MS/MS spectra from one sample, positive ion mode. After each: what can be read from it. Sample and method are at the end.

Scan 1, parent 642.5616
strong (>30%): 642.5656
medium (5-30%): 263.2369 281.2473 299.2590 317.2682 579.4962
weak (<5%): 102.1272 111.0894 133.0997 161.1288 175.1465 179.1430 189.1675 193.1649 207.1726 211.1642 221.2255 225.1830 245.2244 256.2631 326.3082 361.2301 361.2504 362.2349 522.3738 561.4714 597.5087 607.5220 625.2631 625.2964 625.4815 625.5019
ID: Ion formula probably C38H76NO6+. Elutes at 2.9 min.
Structure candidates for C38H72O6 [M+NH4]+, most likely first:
- 4,7-di(decanoyloxy)octyl decanoate, CCCCCCCCCC(=O)OCCCC(CCC(C)OC(=O)CCCCCCCCC)OC(=O)CCCCCCCCC 7%
- octyl 9,10-di(hexanoyloxy)octadecanoate, CCCCCCCCOC(=O)CCCCCCCC(OC(=O)CCCCC)C(CCCCCCCC)OC(=O)CCCCC 4%
- other 89%
Peak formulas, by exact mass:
- 642.5656 = precursor
- 597.5087 = C36H69O6+ loss of C2H7N
- 579.4962 = C36H67O5+ loss of C2H9NO
- 326.3082 = C20H40NO2+
- 317.2682 = C18H37O4+
- 299.2590 = C18H35O3+
- 281.2473 = C18H33O2+
- 263.2369 = C18H31O+
- 256.2631 = C16H34NO+
- 221.2255 = C16H29+

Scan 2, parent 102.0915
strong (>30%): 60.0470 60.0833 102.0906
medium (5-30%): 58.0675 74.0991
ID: Ion formula probably C5H12NO+. Elutes at 2.9 min.

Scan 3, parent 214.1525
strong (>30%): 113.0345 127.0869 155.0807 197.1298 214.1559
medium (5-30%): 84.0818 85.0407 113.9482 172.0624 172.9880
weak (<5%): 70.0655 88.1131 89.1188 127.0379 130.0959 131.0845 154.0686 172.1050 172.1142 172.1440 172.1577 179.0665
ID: C10H20N3O2+; most likely C10H19N3O2 as [M+H]+. No structure assigned. Elutes at 2.9 min.
Peak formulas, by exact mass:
- 214.1559 = precursor
- 197.1298 = C10H17N2O2+ loss of NH3
- 172.1440 = C8H18N3O+ loss of C2H2O
- 155.0807 = C7H11N2O2+ loss of C3H9N
- 127.0869 = C6H11N2O+ loss of C4H9NO
- 113.0345 = C4H5N2O2+
- 88.1131 = C5H14N+
- 85.0407 = C3H5N2O+
- 84.0818 = C5H10N+

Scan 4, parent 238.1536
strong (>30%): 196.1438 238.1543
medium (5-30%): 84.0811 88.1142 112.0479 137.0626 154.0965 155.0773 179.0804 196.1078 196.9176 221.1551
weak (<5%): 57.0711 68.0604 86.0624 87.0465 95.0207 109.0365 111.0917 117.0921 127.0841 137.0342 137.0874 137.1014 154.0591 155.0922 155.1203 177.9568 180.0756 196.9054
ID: Precursor loses C2H2O to 196.1438, C3H6 to 196.1078, C3H9N to 179.0804. By mass alone: 84.0811 C5H10N+. Often a marker: 84.0811 (lysine or pipecolate immonium); isomers are possible. No formula scored well. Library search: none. Elutes at 2.9 min.

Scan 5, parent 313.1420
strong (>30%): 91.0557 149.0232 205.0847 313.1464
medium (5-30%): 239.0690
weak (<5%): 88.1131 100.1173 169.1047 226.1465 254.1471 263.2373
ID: Likely Benzyl butyl phthalate, CCCCOC(=O)c1ccccc1C(=O)OCc1ccccc1 or a close isomer (C19H20O4, [M+H]+). Class: Benzene and substituted derivatives. This scan alone may not settle the call. Elutes at 2.9 min.
Structure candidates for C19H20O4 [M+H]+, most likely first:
- Benzyl butyl phthalate, CCCCOC(=O)c1ccccc1C(=O)OCc1ccccc1 80%
- other 20%
Peak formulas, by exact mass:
- 313.1464 = precursor
- 239.0690 = C15H11O3+ loss of C4H10O
- 205.0847 = C12H13O3+
- 149.0232 = C8H5O3+

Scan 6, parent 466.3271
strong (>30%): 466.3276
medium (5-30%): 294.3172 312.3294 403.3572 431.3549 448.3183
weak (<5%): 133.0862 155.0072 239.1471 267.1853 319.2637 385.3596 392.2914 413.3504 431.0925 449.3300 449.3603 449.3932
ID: Likely the lipid LPE O-18:1 (C23H48NO6P, [M+H]+). This scan alone may not settle the call. Elutes at 2.9 min.
Peak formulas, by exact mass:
- 466.3276 = precursor
- 448.3183 = C23H47NO5P+ loss of H2O
- 392.2914 = C20H43NO4P+ loss of C3H6O2
- 294.3172 = C20H40N+

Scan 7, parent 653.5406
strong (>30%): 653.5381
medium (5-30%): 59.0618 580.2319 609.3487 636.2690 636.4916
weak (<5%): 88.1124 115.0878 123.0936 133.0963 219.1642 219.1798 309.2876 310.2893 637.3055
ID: By mass alone: 133.0963 C5H13N2O2+, 115.0878 C5H11N2O+, 88.1124 C5H14N+. No formula scored well. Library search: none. Elutes at 2.9 min.

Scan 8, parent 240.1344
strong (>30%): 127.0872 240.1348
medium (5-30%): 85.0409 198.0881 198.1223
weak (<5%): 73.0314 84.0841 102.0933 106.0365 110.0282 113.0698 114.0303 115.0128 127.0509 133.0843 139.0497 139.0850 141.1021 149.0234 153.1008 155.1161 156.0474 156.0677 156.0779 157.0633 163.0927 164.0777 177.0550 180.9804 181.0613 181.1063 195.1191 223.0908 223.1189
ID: Precursor loses C3H6 to 198.0881. By mass alone: 85.0409 C3H5N2O+. Candidate ion formulas, none certain: C11H18N3O3+ (score 0.14, explains 41%). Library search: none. Elutes at 2.9 min.

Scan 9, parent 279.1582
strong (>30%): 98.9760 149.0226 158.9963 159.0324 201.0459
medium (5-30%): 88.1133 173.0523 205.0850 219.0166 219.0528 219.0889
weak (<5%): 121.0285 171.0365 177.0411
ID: Probably not a sample metabolite as such: calcium adduct ion, CaC10H27N2O4+. Elutes at 2.9 min.

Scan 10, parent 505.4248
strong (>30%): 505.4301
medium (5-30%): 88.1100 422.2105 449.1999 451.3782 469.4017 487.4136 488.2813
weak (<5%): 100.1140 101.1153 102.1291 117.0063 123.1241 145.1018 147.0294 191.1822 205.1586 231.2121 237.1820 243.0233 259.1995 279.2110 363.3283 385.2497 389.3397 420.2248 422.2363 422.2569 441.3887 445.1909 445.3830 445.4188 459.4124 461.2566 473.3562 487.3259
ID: Ion formula probably C32H57O4+. Elutes at 2.9 min.
Peak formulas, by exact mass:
- 505.4301 = precursor
- 487.4136 = C32H55O3+ loss of H2O
- 469.4017 = C32H53O2+ loss of 2 H2O
- 451.3782 = C28H51O4+ loss of C4H6
- 389.3397 = C26H45O2+
- 363.3283 = C24H43O2+
- 231.2121 = C17H27+
- 205.1586 = C14H21O+
- 145.1018 = C11H13+

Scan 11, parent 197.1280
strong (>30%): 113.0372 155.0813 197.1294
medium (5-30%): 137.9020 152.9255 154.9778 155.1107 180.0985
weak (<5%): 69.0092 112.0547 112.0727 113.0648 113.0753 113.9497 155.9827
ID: Ion formula probably C10H17N2O2+. This scan alone may not settle the call. Elutes at 3.0 min.

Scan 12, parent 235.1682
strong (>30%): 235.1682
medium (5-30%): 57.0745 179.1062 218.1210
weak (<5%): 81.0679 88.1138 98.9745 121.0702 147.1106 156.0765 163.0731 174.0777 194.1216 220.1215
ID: C15H23O2+; most likely C15H22O2 as [M+H]+. No structure assigned. Elutes at 3.0 min.

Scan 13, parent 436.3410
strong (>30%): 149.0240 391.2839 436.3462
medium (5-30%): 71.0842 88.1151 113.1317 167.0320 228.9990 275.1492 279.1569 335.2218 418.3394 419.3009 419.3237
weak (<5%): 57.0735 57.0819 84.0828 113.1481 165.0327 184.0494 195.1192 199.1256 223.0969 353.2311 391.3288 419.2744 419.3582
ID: Ion formula probably C26H46NO4+. Class: Benzene and substituted derivatives. This scan alone may not settle the call. Elutes at 3.0 min.
Structure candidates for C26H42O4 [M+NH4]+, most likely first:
- Diisononyl phthalate, CC(C)CCCCCCOC(=O)c1ccccc1C(=O)OCCCCCCC(C)C 8%
- Octyl decyl phthalate, CCCCCCCCCCOC(=O)c1ccccc1C(=O)OCCCCCCCC 4%
- Dinonyl phthalate, CCCCCCCCCOC(=O)c1ccccc1C(=O)OCCCCCCCCC 3%
- 2-octadecoxycarbonylbenzoic acid, CCCCCCCCCCCCCCCCCCOC(=O)c1ccccc1C(=O)O 3%
- 2-(11-methylheptadecoxycarbonyl)benzoic acid, CCCCCCC(C)CCCCCCCCCCOC(=O)c1ccccc1C(=O)O 3%
- other 79%
Peak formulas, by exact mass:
- 436.3462 = precursor
- 391.2839 = C24H39O4+ loss of C2H7N
- 335.2218 = C20H31O4+
- 223.0969 = C12H15O4+
- 149.0240 = C8H5O3+
- 113.1317 = C8H17+

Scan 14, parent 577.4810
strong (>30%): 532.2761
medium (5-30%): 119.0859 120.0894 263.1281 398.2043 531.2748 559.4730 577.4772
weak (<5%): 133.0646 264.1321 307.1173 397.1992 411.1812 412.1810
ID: Ion formula probably C36H65O5+. This scan alone may not settle the call. Some main peaks are unassigned, so the spectrum may be mixed. Elutes at 3.0 min.

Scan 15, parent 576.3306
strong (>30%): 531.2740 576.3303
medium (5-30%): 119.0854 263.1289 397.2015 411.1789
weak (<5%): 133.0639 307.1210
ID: Precursor loses C2H7N to 531.2740. By mass alone: 119.0854 C9H11+. Candidate ion formulas, none certain: C35H46NO6+ (score 0.39, explains 89%); C28H51NO9P+ (score 0.20, explains 93%). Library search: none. Elutes at 3.0 min.

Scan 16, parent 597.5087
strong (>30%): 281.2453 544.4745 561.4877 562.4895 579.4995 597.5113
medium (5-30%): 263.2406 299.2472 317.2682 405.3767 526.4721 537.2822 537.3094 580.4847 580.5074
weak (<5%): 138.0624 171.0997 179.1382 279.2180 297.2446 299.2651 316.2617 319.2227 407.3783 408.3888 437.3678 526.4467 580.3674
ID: Ion formula probably C36H69O6+. Elutes at 3.0 min.
Peak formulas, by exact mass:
- 597.5113 = precursor
- 579.4995 = C36H67O5+ loss of H2O
- 561.4877 = C36H65O4+ loss of 2 H2O
- 526.4721 = C36H62O2+•
- 317.2682 = C18H37O4+

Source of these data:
Organism: Homo sapiens
Sample: method: reversed-phase LC-MS, positive mode, QTOF; treatment: rest; material: plasma; clinical group: healthy control
Project: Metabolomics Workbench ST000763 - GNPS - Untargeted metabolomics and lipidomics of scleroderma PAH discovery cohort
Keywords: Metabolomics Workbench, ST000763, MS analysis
